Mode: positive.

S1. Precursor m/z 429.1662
[110.071 / 0.08, 127.037 / 0.06, 129.102 / 0.07 C6H13N2O+, 136.076 / 0.08 C8H10NO+, 147.112 / 0.06 C6H15N2O2+, 150.075 / 0.05 C5H12NO4+, 157.136 / 0.05, 163.043 / 0.07, 165.093 / 0.11, 171.113 / 0.06, 185.132 / 0.08, 195.079 / 0.06, 206.078 / 0.06, 211.086 / 1.00 C13H11N2O+, 212.091 / 0.10, 247.086 / 0.17 C14H12N2NaO+ (loss of C6H14O6), 260.092 / 0.07, 261.101 / 0.30, 267.114 / 0.07, 277.092 / 0.07, 278.105 / 0.80, 279.113 / 0.16, 283.109 / 0.07, 285.122 / 0.12, 302.126 / 0.25, 303.128 / 0.07, 327.115 / 0.13, 345.124 / 0.22, 346.124 / 0.08, 375.131 / 0.09, 393.143 / 0.24, 394.152 / 0.10, 411.160 / 0.06, 411.199 / 0.17, 412.202 / 0.06, 427.157 / 0.12]
Assignment: Best ion formula, uncertain: C20H26N2NaO7+. Another ion of the same compound would help confirm this. Confidence 0.69. Retention time: 193 s.

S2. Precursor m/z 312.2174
[93.070 / 0.03, 103.054 / 0.06 C8H7+, 121.065 / 1.00 C8H9O+ (loss of C9H21NO3), 122.068 / 0.07, 133.065 / 0.04, 161.096 / 0.15 C11H13O+ (loss of C6H17NO3), 179.107 / 0.34 C11H15O2+ (loss of C6H15NO2), 180.109 / 0.04, 312.217 / 0.12 precursor]
Assignment: Best ion formula, uncertain: C17H30NO4+. Confidence 0.66. Retention time: 180 s.

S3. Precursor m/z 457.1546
[73.027 / 0.10 C3H5O2+, 85.029 / 0.52 C4H5O2+, 86.096 / 0.06, 87.043 / 0.06 C4H7O2+, 91.039 / 0.07 C3H7O3+, 97.028 / 0.32 C5H5O2+, 103.039 / 0.07 C4H7O3+, 109.027 / 0.14 C6H5O2+, 115.037 / 0.38 C5H7O3+, 120.083 / 0.07, 127.038 / 0.48 C6H7O3+, 128.040 / 0.08, 133.049 / 0.44 C5H9O4+, 136.069 / 0.06, 145.050 / 1.00 C6H9O4+, 146.047 / 0.13, 163.042 / 0.09, 163.060 / 0.22 C6H11O5+, 238.074 / 0.06, 241.070 / 0.12 C11H13O6+, 259.076 / 0.06, 261.092 / 0.05, 277.085 / 0.07, 295.103 / 0.17 C11H19O9+ (loss of C6H10O5), 309.111 / 0.11, 323.143 / 0.06, 366.111 / 0.11, 369.128 / 0.32, 381.132 / 0.94, 382.133 / 0.23, 399.146 / 0.25 C15H27O12+ (loss of C2H2O2), 414.335 / 0.17, 415.336 / 0.06, 455.224 / 0.14]
Assignment: Best ion formula, uncertain: C17H29O14+. Confidence 0.80. Retention time: 243 s.

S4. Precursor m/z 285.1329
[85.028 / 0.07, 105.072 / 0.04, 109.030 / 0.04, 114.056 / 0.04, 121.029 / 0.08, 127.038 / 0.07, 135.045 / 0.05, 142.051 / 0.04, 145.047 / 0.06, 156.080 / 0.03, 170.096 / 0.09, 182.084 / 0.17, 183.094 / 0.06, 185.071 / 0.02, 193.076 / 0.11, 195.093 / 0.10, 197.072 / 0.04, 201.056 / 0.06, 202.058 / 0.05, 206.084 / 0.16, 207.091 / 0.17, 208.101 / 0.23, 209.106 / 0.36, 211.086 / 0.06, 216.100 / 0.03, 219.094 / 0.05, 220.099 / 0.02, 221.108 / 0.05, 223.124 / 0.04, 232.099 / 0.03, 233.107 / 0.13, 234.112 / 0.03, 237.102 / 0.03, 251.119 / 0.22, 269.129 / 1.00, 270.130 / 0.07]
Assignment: Best ion formula, uncertain: C14H21O6+. This scan alone may not settle the call. Much of the strong signal is not assigned to this ion. Retention time: 187 s.

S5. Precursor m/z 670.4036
[147.044 / 0.16 C9H7O2+, 187.075 / 0.09 C12H11O2+, 188.164 / 0.13 C10H22NO2+, 205.085 / 0.77 C12H13O3+, 206.089 / 0.11, 262.143 / 0.18 C15H20NO3+, 263.134 / 0.03, 276.158 / 0.03, 333.217 / 0.38, 334.220 / 0.10, 448.317 / 0.10, 449.319 / 0.03, 466.327 / 0.03, 537.294 / 0.15, 538.299 / 0.06, 622.026 / 0.03, 652.393 / 0.04 C37H54N3O7+ (loss of H2O), 653.395 / 0.02, 670.404 / 1.00 precursor]
Assignment: Best ion formula, uncertain: C37H56N3O8+. Confidence 0.59. Retention time: 263 s.

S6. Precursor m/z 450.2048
[85.028 / 0.08 C4H5O2+, 91.054 / 0.06 C7H7+, 97.027 / 0.04 C5H5O2+, 127.039 / 0.05 C6H7O3+, 145.051 / 0.08, 151.040 / 0.11, 195.066 / 1.00 C10H11O4+, 196.067 / 0.13, 221.122 / 0.04, 239.126 / 0.03, 391.144 / 0.04, 431.108 / 0.03, 447.177 / 0.03, 450.207 / 0.03 precursor]
Assignment: Likely formula C23H32NO8 ([M]+, ion C23H32NO8+). Class: Benzene and substituted derivatives. Confidence 0.83. Retention time: 149 s.
Chance of each structure for C23H32NO8 [M]+: COc1cc(C(O)C(CO)Oc2ccc(C(=O)OCC[N+](C)(C)C)cc2OC)ccc1O (in silico): 0.20; not listed: 0.80

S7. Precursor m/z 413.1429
[136.062 / 1.00 C5H6N5+ protonated adenine, 137.063 / 0.09, 162.043 / 0.64, 163.046 / 0.05, 279.045 / 0.05 C9H7N6O5+ (loss of C6H14O3), 281.098 / 0.22, 282.099 / 0.08]
Assignment: [M+H]+ of C15H20N6O8, probably N6-Threonylcarbamoyladenosine, CC(O)C(NC(=O)Nc1ncnc2c1ncn2C1OC(CO)C(O)C1O)C(=O)O. Class: Purine nucleosides. Confidence 0.74. Retention time: 145 s.
Chance of each structure for C15H20N6O8 [M+H]+: N6-Threonylcarbamoyladenosine, CC(O)C(NC(=O)Nc1ncnc2c1ncn2C1OC(CO)C(O)C1O)C(=O)O: 0.74; not listed: 0.26

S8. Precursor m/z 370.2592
[91.055 / 0.03, 93.071 / 0.03, 103.053 / 0.05 C8H7+, 105.071 / 0.03, 121.064 / 1.00 C8H9O+, 122.068 / 0.11, 133.063 / 0.04, 161.096 / 0.26 C11H13O+, 162.101 / 0.03, 179.107 / 0.74 C11H15O2+ (loss of C9H21NO3), 180.110 / 0.09, 207.068 / 0.02, 307.104 / 0.06, 323.106 / 0.02, 370.257 / 0.07 precursor]
Assignment: Best ion formula, uncertain: C20H36NO5+. Confidence 0.62. Retention time: 196 s.

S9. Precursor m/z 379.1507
[84.045 / 0.02, 127.040 / 0.03, 138.056 / 0.04, 143.070 / 0.02, 144.081 / 1.00 C10H10N+, 145.048 / 0.03, 145.084 / 0.11, 154.050 / 0.06 C7H8NO3+, 156.074 / 0.07, 172.060 / 0.16 C7H10NO4+, 182.045 / 0.10 C8H8NO4+ (loss of C10H15NO3), 200.056 / 0.07 C8H10NO5+ (loss of C10H13NO2), 218.067 / 0.37 C8H12NO6+ (loss of C10H11NO), 229.102 / 0.02, 271.110 / 0.03, 315.132 / 0.02, 317.156 / 0.02, 333.146 / 0.04, 343.127 / 0.02, 361.140 / 0.10 C18H21N2O6+ (loss of H2O), 362.142 / 0.02]
Assignment: Likely formula C18H22N2O7 ([M+H]+, ion C18H23N2O7+). Confidence 0.89. Retention time: 117 s.

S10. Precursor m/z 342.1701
[86.096 / 0.10 C5H12N+, 107.087 / 0.04, 116.069 / 0.07 C5H10NO2+, 120.081 / 0.04, 129.100 / 0.03, 163.040 / 0.05 C9H7O3+ (loss of C11H17NO), 176.091 / 0.04 C7H14NO4+ (loss of C13H10), 181.102 / 0.03, 191.088 / 0.08, 192.063 / 0.03, 199.181 / 0.04, 204.101 / 0.03, 207.082 / 0.05 C15H11O+ (loss of C5H13NO3), 209.096 / 0.11 C15H13O+ (loss of C5H11NO3), 219.081 / 0.07, 222.067 / 0.13, 233.057 / 0.04, 235.078 / 0.04, 236.077 / 0.03, 237.090 / 0.28 C16H13O2+ (loss of C4H11NO2), 238.098 / 0.05, 247.078 / 0.04, 264.082 / 0.06, 265.086 / 0.89 C17H13O3+ (loss of C3H11NO), 266.091 / 0.14, 267.065 / 0.05, 267.101 / 0.04 C17H15O3+ (loss of C3H9NO), 269.123 / 0.04, 279.100 / 0.05 C18H15O3+ (loss of C2H9NO), 282.089 / 0.42, 283.092 / 0.06, 284.104 / 0.06, 297.112 / 1.00 C18H17O4+ (loss of C2H7N), 298.116 / 0.16, 299.125 / 0.11 C18H19O4+ (loss of C2H5N), 342.170 / 0.49 precursor]
Assignment: Ion formula C20H24NO4+; adduct and structure open. Class: Aporphines. Confidence 1.00. Retention time: 199 s.
Chance of each structure for C20H23NO4 [M+H]+: Magnoflorine, COc1cc2c3c(c1[O-])-c1c(ccc(OC)c1O)CC3[N+](C)(C)CC2: 0.30; not listed: 0.70

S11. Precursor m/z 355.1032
[117.033 / 0.04 C8H5O+, 135.045 / 0.14 C8H7O2+ (*C=Cc1ccc(O)c(O)c1), 145.028 / 0.12 C9H5O2+, 163.039 / 1.00 C9H7O3+ caffeoyl acylium, 164.043 / 0.07]
Assignment: [M+H]+ of C16H18O9, probably Chlorogenic Acid, O=C(C=Cc1ccc(O)c(O)c1)OC1CC(O)(C(=O)O)CC(O)C1O. Confidence 0.74. Retention time: 129 s.
Chance of each structure for C16H18O9 [M+H]+: Chlorogenic Acid, O=C(C=Cc1ccc(O)c(O)c1)OC1CC(O)(C(=O)O)CC(O)C1O: 0.74; Cryptochlorogenic acid, O=C(C=Cc1ccc(O)c(O)c1)OC1C(O)CC(O)(C(=O)O)CC1O: 0.04; not listed: 0.22

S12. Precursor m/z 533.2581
[85.029 / 0.05 C4H5O2+, 97.029 / 0.06 C5H5O2+, 107.086 / 0.10 C8H11+, 109.101 / 0.22 C8H13+, 119.085 / 0.08 C9H11+, 121.102 / 0.13 C9H13+, 123.080 / 0.05 C8H11O+, 125.095 / 0.05 C8H13O+, 127.040 / 0.07 C6H7O3+, 129.101 / 0.08, 133.100 / 1.00 C10H13+, 134.105 / 0.12, 135.080 / 0.14 C9H11O+, 135.116 / 0.47 C10H15+, 137.096 / 0.72 C9H13O+, 138.098 / 0.10, 145.049 / 0.12 C6H9O4+, 149.132 / 0.19 C11H17+, 151.109 / 0.06, 151.147 / 0.12 C11H19+, 165.164 / 0.06 C12H21+, 173.134 / 0.10 C13H17+, 175.148 / 0.32 C13H19+, 191.143 / 0.64 C13H19O+, 192.145 / 0.13, 193.158 / 0.57 C13H21O+, 194.160 / 0.06, 209.154 / 0.17 C13H21O2+, 211.169 / 0.80 C13H23O2+, 212.172 / 0.08, 227.105 / 0.06 C15H15O2+, 251.092 / 0.05 C13H15O5+, 268.203 / 0.09, 295.101 / 0.05 C11H19O9+, 430.333 / 0.33, 431.333 / 0.09]
Assignment: Likely formula C25H40O12 ([M+H]+, ion C25H41O12+). Confidence 0.87. Retention time: 229 s.

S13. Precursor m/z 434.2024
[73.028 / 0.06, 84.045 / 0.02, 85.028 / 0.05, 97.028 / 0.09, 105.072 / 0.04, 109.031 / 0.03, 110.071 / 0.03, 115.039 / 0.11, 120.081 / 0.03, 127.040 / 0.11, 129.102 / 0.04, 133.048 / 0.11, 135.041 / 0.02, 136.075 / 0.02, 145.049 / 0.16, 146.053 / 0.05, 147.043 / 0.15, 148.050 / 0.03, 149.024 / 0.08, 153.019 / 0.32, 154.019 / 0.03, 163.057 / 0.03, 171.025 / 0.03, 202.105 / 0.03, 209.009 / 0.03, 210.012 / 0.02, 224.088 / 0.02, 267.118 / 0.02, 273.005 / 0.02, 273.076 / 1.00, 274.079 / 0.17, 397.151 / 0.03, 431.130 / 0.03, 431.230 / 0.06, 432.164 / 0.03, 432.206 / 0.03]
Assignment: Ion formula C19H32NO10+; adduct and structure open. Retention time: 204 s.

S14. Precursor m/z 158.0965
[115.055 / 0.12 C9H7+ (loss of C2H5N), 116.062 / 0.05, 117.058 / 0.05, 128.060 / 0.03, 130.065 / 0.05 C9H8N+ (loss of C2H4), 142.065 / 0.09 C10H8N+ (loss of CH4), 143.073 / 1.00, 144.075 / 0.06, 156.082 / 0.04, 158.097 / 0.19 precursor]
Assignment: Likely formula C11H11N ([M+H]+, ion C11H12N+). Confidence 0.79. Retention time: 180 s.

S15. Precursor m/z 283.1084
[115.056 / 0.05 C9H7+ (loss of C7H8N2O3), 120.081 / 0.11 C8H10N+ (loss of C8H5NO3), 136.075 / 0.06 C8H10NO+ (loss of C8H5NO2), 148.077 / 0.12 C9H10NO+ (loss of C7H5NO2), 152.071 / 0.17 C8H10NO2+ (loss of C8H5NO), 160.990 / 0.16, 166.086 / 0.09, 167.060 / 0.26 C11H7N2+ (loss of C5H8O3), 169.074 / 0.15 C11H9N2+ (loss of C5H6O3), 179.002 / 0.26, 182.058 / 0.06 C12H8NO+ (loss of C4H7NO2), 185.071 / 0.43 C11H9N2O+ (loss of C5H6O2), 186.071 / 0.09, 193.076 / 0.09 C13H9N2+ (loss of C3H6O3), 194.082 / 0.07 C10H12NO3+ (loss of C6H3N), 197.012 / 0.48, 201.058 / 0.05, 208.103 / 0.05, 211.086 / 1.00 C13H11N2O+ (loss of C3H4O2), 212.091 / 0.12, 215.023 / 0.52, 219.090 / 0.06 C15H11N2+ (loss of CH2O2 + H2O), 222.081 / 0.14, 223.089 / 0.17 C14H11N2O+ (loss of C2H4O2), 224.094 / 0.06, 225.104 / 0.11 C14H13N2O+ (loss of C2H2O2), 235.088 / 0.27 C15H11N2O+ (loss of CH4O2), 236.094 / 0.10, 237.104 / 0.13 C15H13N2O+ (loss of CH2O2), 239.079 / 0.28 C14H11N2O2+ (loss of C2H4O), 263.082 / 0.06, 267.112 / 0.18, 269.127 / 0.20, 270.115 / 0.06, 281.093 / 0.21, 283.108 / 0.19 precursor]
Assignment: Likely formula C16H14N2O3 ([M+H]+, ion C16H15N2O3+). This scan alone may not settle the call. Confidence 0.71. Retention time: 213 s.

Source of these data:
Source given for the study: food metagenome
Mass spectrometer: maXis
Study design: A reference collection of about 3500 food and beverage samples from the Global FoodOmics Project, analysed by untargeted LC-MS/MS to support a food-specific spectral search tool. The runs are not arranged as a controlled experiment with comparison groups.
Material: food and beverage
Method: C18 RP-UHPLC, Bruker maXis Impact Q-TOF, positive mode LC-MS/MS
Extract: ethanol
Title: Global Foodomics dataset 3500
Tags: food
